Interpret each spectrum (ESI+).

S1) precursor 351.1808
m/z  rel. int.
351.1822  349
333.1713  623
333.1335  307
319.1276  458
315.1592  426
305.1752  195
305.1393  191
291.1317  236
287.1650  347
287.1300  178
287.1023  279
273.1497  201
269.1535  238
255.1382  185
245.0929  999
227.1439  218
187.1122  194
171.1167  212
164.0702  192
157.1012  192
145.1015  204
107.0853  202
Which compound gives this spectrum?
Precursor loses H2O to 333.1713, 2 H2O to 315.1592, CH2O2 + H2O to 287.1650, C6H12O6 to 171.1167. Fragments: 315.1592 C19H23O4+, 287.1650 C18H23O3+. Ion C19H27O6+, likely [M+H]+ of C19H26O6; structure open. (p = 0.82). Eluted at 370 s.

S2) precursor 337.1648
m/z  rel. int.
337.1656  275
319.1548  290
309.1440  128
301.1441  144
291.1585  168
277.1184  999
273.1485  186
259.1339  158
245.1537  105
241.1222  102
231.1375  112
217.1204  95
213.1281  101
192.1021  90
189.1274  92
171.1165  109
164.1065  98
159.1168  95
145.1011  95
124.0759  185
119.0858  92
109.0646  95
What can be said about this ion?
Precursor loses H2O to 319.1548, 2 H2O to 301.1441, CH2O2 to 291.1585, CH2O2 + H2O to 273.1485. Ion C18H25O6+, likely [M+H]+ of C18H24O6; structure open. (p = 0.82). Eluted at 370 s.

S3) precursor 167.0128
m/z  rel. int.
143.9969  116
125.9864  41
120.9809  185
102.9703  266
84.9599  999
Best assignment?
Reads as inorganic or metal-containing ion. (p = 0.80). Eluted at 375 s.

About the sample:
Source given for the study: environmental samples
Mass spectrometer: Q Exactive
Extract: solid phase extraction (PPL), methanol
Method: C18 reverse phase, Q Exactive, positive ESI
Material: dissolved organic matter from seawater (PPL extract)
Study: Lab ETNP 2017 and 2018
Tags: DOM, marine metabolomes
